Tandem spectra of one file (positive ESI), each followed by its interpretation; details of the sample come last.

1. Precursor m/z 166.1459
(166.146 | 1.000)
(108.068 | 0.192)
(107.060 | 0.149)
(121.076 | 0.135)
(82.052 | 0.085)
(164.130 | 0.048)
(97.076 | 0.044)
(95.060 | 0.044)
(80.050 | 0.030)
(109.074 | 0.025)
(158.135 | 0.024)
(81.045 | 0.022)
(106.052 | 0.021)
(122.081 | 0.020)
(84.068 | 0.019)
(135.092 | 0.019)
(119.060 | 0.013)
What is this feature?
Low-mass fragments fit 97.076 C5H9N2+, 95.060 C5H7N2+. RT 353 s.

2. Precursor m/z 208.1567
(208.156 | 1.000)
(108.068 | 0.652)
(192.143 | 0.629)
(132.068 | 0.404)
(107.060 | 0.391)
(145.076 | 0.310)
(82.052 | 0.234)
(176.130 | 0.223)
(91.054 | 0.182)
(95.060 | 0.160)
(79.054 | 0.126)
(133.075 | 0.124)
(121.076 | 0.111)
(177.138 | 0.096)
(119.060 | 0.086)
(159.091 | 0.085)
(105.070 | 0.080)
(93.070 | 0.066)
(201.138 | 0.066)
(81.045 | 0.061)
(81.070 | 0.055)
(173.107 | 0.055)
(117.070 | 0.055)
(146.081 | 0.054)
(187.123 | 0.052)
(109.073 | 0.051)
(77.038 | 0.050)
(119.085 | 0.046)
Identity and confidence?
Neutral losses: CH4O to 176.130. Low-mass fragments fit 119.060 C7H7N2+, 95.060 C5H7N2+, 81.045 C4H5N2+. RT 353 s.

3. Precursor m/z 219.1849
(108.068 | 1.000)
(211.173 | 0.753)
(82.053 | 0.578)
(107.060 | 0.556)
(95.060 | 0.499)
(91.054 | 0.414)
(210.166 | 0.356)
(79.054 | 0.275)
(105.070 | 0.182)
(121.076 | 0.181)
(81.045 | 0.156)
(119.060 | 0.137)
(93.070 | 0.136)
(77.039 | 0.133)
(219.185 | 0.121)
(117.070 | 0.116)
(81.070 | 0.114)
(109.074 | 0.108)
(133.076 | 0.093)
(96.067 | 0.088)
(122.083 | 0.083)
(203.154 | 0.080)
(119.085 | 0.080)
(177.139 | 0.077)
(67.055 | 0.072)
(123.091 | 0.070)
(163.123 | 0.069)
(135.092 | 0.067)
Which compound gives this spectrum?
Low-mass fragments fit 105.070 C8H9+, 95.060 C5H7N2+, 91.054 C7H7+, 81.045 C4H5N2+, 79.054 C6H7+. Often a marker: 91.054 (benzyl or tropylium); isomers are possible. RT 355 s.

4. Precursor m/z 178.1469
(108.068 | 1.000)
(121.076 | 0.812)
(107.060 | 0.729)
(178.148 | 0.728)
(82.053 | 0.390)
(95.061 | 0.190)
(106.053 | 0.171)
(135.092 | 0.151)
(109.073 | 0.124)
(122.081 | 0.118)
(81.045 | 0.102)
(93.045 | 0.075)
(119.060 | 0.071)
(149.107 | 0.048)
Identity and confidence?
Not annotated. RT 358 s.

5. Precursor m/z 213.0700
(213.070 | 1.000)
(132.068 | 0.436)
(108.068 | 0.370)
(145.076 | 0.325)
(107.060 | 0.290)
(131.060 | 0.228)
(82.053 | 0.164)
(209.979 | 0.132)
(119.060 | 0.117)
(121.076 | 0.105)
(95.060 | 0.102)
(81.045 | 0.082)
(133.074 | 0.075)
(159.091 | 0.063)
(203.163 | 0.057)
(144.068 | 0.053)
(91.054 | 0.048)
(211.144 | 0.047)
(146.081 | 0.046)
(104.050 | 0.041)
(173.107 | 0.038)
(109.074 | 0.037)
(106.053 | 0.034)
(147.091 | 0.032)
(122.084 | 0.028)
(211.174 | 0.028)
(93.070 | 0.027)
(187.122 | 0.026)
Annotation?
Low-mass fragments fit 104.050 C7H6N+, 95.060 C5H7N2+, 93.070 C7H9+, 91.054 C7H7+, 81.045 C4H5N2+. Tentative formulas, best first: C9H13N2O2S+ (score 0.13, explains 75%). RT 361 s.

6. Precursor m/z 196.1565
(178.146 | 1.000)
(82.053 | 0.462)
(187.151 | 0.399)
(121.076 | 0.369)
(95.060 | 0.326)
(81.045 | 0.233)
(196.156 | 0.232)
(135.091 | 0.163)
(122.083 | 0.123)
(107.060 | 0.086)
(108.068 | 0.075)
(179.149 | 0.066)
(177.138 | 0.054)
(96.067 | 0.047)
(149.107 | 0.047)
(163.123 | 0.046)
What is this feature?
Neutral losses: H2O to 178.146. Low-mass fragments fit 95.060 C5H7N2+, 81.045 C4H5N2+. RT 351 s.

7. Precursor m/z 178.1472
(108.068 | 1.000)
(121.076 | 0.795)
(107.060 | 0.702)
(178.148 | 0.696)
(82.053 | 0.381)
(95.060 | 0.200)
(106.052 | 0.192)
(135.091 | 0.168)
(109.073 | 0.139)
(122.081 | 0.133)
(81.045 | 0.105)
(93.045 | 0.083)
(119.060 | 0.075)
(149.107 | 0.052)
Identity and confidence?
No annotation. RT 360 s.

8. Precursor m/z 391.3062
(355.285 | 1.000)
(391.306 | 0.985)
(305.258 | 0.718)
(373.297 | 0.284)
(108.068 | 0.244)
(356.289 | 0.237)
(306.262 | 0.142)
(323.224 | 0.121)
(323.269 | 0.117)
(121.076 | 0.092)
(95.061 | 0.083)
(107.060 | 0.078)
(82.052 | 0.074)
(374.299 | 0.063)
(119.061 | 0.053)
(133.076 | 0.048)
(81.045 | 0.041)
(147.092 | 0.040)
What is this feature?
Neutral losses: H2O to 373.297, 2 H2O to 355.285. Low-mass fragments fit 95.061 C5H7N2+. Tentative formulas, best first: C22H39N4O2+ (score 0.32, explains 72%). RT 356 s.

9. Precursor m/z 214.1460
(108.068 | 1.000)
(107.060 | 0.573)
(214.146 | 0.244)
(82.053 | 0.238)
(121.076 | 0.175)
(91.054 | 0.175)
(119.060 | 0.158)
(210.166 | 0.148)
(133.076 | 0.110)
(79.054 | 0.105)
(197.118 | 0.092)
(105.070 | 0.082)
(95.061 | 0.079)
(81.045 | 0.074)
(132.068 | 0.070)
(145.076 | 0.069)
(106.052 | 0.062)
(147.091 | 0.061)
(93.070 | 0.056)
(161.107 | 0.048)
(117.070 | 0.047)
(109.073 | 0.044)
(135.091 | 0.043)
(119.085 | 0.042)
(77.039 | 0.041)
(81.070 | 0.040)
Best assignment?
No confident match or formula. RT 351 s.

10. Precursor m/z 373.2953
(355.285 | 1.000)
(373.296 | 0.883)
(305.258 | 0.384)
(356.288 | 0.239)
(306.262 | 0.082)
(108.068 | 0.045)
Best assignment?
Neutral losses: H2O to 355.285. Tentative formulas, best first: C22H37N4O+ (score 0.33, explains 79%). RT 357 s.

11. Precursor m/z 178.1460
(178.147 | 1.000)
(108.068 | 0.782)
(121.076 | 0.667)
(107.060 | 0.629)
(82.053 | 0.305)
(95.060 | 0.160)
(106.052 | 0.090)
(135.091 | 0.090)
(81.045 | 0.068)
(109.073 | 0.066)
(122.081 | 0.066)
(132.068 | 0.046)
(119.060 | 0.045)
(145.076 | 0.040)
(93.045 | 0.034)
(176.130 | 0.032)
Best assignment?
Not annotated. RT 357 s.

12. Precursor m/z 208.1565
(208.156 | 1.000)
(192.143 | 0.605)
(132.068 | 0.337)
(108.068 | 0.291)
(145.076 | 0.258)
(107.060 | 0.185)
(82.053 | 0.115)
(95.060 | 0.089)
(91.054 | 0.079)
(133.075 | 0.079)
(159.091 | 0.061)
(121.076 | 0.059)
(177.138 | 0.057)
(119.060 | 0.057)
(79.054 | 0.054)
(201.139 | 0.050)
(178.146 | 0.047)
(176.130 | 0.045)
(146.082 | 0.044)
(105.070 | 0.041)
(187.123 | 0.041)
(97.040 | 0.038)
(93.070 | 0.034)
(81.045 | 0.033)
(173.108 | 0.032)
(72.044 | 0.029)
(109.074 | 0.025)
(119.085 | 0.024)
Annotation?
Low-mass fragments fit 95.060 C5H7N2+, 81.045 C4H5N2+. RT 355 s.

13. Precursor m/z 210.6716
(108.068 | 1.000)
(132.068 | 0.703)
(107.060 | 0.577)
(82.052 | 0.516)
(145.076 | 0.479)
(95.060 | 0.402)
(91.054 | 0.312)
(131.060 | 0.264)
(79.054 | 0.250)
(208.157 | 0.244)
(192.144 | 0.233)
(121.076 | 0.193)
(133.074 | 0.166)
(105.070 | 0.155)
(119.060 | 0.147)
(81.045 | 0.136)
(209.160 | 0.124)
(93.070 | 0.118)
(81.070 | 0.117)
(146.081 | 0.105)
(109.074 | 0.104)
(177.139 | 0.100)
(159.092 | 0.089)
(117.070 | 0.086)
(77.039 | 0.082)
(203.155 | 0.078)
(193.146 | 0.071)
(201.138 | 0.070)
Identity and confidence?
Not annotated. RT 355 s.

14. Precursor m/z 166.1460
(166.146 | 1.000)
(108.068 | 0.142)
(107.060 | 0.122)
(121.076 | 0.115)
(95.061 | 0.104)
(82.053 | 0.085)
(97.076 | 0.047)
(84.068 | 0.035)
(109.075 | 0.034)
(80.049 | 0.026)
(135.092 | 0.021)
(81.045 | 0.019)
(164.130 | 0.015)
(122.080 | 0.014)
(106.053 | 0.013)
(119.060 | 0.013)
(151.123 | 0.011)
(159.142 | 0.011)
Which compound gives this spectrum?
Low-mass fragments fit 151.123 C9H15N2+, 97.076 C5H9N2+, 95.061 C5H7N2+. RT 360 s.

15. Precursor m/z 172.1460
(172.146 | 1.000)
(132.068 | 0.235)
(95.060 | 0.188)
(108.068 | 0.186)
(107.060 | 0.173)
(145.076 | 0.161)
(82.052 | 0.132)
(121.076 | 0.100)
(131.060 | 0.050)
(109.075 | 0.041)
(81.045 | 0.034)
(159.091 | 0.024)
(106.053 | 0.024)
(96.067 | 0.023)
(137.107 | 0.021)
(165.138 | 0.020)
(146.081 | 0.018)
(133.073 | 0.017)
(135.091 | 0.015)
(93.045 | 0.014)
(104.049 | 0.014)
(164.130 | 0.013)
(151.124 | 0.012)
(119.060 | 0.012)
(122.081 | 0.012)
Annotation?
Unknown. RT 352 s.

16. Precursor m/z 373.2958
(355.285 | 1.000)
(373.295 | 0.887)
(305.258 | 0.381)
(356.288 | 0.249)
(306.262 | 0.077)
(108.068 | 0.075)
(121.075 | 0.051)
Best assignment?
Neutral losses: H2O to 355.285. Tentative formulas, best first: C22H37N4O+ (score 0.38, explains 81%). RT 354 s.

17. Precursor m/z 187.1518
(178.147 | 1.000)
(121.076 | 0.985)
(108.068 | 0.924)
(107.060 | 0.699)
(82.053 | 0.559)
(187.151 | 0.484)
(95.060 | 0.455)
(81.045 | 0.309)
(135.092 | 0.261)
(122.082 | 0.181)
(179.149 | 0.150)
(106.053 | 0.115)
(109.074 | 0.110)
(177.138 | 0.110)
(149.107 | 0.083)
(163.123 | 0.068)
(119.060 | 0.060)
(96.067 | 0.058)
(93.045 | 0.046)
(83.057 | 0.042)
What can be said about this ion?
Not annotated. RT 356 s.

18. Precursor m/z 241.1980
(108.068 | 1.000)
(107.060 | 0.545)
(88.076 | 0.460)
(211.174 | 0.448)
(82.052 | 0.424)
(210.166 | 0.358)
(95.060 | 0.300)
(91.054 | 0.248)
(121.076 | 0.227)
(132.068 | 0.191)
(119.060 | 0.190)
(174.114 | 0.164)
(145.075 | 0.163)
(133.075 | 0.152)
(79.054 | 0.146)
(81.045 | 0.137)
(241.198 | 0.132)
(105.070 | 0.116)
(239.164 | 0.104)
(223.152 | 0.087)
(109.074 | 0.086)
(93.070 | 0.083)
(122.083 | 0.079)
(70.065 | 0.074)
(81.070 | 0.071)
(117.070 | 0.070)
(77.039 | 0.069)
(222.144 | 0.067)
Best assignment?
Low-mass fragments fit 81.070 C6H9+. RT 356 s.

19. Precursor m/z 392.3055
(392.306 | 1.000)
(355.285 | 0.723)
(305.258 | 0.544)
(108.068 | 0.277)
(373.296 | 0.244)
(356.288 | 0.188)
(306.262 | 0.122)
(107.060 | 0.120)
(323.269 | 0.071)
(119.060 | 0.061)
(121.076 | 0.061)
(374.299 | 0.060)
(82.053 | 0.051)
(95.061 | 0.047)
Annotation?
Low-mass fragments fit 95.061 C5H7N2+. RT 351 s.

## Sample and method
Organism: Spongionella (sponge)
Preparation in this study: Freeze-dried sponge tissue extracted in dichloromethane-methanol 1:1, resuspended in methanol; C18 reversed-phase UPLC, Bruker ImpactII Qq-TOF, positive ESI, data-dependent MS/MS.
Material: frozen sponge tissue
Setting: Solomon Islands
Extract: dichloromethane-methanol (1:1)
Method: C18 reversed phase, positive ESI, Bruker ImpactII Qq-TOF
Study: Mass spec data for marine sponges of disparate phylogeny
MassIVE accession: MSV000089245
